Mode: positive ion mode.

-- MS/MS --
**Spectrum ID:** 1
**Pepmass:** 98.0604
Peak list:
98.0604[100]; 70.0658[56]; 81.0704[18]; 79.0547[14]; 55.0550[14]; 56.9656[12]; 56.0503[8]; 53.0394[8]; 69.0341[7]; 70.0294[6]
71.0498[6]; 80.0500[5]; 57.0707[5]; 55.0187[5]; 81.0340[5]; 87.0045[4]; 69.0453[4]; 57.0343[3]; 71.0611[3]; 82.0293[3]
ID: Losses from the precursor: CO to 70.0658. Best ion formula, uncertain: C5H8NO+. The spectrum may be mixed. RT 8.9 min. Collision energy 30.

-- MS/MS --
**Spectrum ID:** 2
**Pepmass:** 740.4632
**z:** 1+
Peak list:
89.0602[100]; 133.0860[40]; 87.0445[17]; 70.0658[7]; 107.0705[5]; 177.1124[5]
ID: Likely HO-PEG16-OH, OCCOCCOCCOCCOCCOCCOCCOCCOCCOCCOCCOCCOCCOCCOCCOCCO (C32H66O17, [M+NH4]+). Likely class: Organooxygen compounds. RT 8.9 min. Collision energy 30.
Chance of each structure for C32H66O17 [M+NH4]+: HO-PEG16-OH, OCCOCCOCCOCCOCCOCCOCCOCCOCCOCCOCCOCCOCCOCCOCCOCCO 0.84; other 0.16

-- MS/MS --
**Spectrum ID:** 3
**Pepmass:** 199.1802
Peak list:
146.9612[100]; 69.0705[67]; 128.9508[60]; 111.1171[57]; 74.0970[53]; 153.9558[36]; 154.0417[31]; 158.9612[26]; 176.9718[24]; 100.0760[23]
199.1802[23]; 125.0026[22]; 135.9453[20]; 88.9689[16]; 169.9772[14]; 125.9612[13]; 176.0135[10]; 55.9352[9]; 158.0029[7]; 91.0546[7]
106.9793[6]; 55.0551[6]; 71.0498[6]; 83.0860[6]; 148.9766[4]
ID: Best ion formula, uncertain: C11H23N2O+. Some main peaks are unassigned, so the spectrum may be mixed. The spectrum may be mixed. RT 9.0 min. Collision energy 30.

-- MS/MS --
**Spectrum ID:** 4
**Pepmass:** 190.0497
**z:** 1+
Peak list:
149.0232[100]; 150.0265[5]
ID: Best ion formula, uncertain: C10H8NO3+. RT 8.9 min. Collision energy 30.

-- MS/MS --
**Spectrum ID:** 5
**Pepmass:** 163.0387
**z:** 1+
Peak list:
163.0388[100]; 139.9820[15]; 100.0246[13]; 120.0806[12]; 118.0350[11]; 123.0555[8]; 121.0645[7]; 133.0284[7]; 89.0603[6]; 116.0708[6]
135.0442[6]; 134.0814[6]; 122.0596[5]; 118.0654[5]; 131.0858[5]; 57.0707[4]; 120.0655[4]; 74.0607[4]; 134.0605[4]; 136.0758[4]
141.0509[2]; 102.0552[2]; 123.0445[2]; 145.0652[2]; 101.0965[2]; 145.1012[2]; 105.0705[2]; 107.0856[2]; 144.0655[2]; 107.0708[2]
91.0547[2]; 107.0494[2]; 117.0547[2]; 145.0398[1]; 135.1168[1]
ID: Losses from the precursor: CO to 135.0442, CH2O to 133.0284. By mass alone: 123.0445 C7H7O2+, 116.0708 C5H10NO2+, 107.0494 C7H7O+, 102.0552 C4H8NO2+, 91.0547 C7H7+, 89.0603 C4H9O2+, 74.0607 C3H8NO+. Possible markers: 89.0603 (polyethylene glycol unit). No formula scored well. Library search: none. The spectrum may be mixed. RT 9.0 min. Collision energy 30.

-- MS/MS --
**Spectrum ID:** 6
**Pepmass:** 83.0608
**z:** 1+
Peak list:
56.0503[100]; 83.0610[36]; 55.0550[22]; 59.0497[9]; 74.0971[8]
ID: Losses from the precursor: HCN to 56.0503. No formula scored well. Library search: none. RT 9.0 min. Collision energy 30.

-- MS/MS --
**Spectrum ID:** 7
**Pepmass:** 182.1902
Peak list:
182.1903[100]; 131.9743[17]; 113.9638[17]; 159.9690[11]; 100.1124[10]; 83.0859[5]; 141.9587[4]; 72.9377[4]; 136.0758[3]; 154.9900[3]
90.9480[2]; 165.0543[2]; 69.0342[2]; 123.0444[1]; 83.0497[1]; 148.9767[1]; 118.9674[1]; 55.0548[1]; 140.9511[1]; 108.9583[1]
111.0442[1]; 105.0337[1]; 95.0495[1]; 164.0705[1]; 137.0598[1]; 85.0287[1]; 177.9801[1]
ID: Best ion formula, uncertain: C12H24N+. The spectrum may be mixed. RT 9.0 min. Collision energy 30.

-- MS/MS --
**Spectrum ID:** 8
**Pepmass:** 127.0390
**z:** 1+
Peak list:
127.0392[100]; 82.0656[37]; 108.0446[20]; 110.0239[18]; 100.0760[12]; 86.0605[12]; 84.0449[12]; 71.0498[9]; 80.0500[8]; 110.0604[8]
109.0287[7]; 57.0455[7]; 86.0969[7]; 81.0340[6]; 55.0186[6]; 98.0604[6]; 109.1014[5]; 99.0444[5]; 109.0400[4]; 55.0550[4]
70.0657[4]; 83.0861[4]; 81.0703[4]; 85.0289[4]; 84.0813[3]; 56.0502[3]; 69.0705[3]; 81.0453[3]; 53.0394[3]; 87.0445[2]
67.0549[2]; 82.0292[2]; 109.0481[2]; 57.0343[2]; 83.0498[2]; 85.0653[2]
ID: Losses from the precursor: H2O to 109.0287, CO to 99.0444, CH2O2 to 81.0340. By mass alone: 109.0287 C6H5O2+, 99.0444 C5H7O2+, 87.0445 C4H7O2+, 85.0289 C4H5O2+, 81.0453 C4H5N2+, 81.0340 C5H5O+, 71.0498 C4H7O+, 67.0549 C5H7+. No formula scored well. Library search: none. RT 8.9 min. Collision energy 30.

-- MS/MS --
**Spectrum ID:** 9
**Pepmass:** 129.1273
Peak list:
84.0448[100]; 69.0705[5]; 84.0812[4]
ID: Best ion formula, uncertain: C8H17O+. This ion alone may not settle the call. Some main peaks are unassigned, so the spectrum may be mixed. The spectrum may be mixed. RT 9.0 min. Collision energy 30.

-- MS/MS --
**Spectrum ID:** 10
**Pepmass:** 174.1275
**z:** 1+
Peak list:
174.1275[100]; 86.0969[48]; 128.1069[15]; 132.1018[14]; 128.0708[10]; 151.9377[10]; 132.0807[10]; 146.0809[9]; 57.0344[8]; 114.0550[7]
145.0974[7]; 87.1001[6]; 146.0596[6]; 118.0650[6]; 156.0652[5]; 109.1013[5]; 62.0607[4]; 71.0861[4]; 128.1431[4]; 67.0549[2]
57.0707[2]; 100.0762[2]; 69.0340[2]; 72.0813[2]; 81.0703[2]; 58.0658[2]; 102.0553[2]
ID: Best ion formula, uncertain: C12H16N+. The spectrum may be mixed. RT 8.9 min. Collision energy 30.

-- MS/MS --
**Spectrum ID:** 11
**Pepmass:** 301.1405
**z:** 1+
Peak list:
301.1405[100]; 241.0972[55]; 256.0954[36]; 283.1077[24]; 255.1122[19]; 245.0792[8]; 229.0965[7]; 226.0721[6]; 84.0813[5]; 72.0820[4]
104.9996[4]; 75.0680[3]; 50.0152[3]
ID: Losses from the precursor: C4H8 to 245.0792. Composition C16H22NaO4+; not identified further. This scan alone may not settle the call. Some main peaks are unassigned, so the spectrum may be mixed. RT 8.9 min. Collision energy 30.

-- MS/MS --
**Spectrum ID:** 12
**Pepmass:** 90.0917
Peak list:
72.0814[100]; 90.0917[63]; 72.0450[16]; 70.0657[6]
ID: Losses from the precursor: H2O to 72.0814. Likely Dimethylethanolamine, CN(C)CCO (C4H11NO, [M+H]+). Likely class: Organonitrogen compounds. The spectrum may be mixed. RT 9.0 min. Collision energy 30.
Chance of each structure for C4H11NO [M+H]+: Dimethylethanolamine, CN(C)CCO 0.76; other 0.24

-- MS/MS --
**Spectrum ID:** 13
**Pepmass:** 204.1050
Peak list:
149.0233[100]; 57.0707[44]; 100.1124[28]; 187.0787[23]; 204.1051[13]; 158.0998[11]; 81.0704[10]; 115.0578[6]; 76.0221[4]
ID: Losses from the precursor: NH3 to 187.0787, CH2O2 to 158.0998. C9H18NO2S+; most likely C9H17NO2S as [M+H]+. No structure assigned. Likely class: Carboxylic acids and derivatives. RT 9.0 min. Collision energy 30.
Chance of each structure for C9H17NO2S [M+H]+: 2-pentyl-1,3-thiazolidine-4-carboxylic acid, CCCCCC1NC(C(=O)O)CS1 0.13; 2-pentan-2-yl-1,3-thiazolidine-4-carboxylic acid, CCCC(C)C1NC(C(=O)O)CS1 0.07; 2-(2,2-dimethylpropyl)-1,3-thiazolidine-4-carboxylic acid, CC(C)(C)CC1NC(C(=O)O)CS1 0.06; CCC(C)CC1NC(C(=O)O)CS1 (in silico) 0.05; other 0.69

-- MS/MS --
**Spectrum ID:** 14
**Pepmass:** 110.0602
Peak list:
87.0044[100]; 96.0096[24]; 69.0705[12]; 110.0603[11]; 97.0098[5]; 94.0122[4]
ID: Best ion formula, uncertain: C6H8NO+. This spectrum alone may not be enough to confirm it. Some main peaks are unassigned, so the spectrum may be mixed. The spectrum may be mixed. RT 9.0 min. Collision energy 30.

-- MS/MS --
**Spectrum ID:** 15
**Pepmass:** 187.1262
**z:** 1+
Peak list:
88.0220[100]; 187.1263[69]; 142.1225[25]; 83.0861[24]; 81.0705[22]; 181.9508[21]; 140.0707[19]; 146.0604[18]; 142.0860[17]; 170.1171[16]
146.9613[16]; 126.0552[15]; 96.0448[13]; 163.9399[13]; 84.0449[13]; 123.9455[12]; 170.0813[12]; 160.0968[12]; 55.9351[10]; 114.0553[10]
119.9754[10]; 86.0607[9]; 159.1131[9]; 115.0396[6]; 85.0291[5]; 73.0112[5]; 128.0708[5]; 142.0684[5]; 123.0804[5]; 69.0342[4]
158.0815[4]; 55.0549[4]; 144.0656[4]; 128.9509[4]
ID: Best ion formula, uncertain: C9H19N2S+. This spectrum alone may not be enough to confirm it. The spectrum may be mixed. RT 9.0 min. Collision energy 30.

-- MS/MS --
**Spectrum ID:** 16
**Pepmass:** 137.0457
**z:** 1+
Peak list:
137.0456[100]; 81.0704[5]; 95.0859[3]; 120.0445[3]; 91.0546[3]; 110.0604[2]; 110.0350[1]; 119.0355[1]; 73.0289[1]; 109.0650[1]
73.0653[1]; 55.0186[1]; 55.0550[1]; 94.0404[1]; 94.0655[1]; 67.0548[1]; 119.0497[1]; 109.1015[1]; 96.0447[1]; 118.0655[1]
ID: Losses from the precursor: H2O to 119.0355, HCN to 110.0350, HNCO to 94.0404. Composition C5H5N4O+; not identified further. RT 8.9 min. Collision energy 30.

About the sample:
Source: Mus musculus
Acquired on: Thermo Q Exactive Orbitrap
Study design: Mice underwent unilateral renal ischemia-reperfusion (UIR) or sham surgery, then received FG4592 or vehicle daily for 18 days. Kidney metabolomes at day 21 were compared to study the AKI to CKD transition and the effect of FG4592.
Time: day 21 after surgery
Method: positive mode
Material: kidney
Strain: C57BL/6
Treatment: unilateral ischemia-reperfusion (UIR)
Study: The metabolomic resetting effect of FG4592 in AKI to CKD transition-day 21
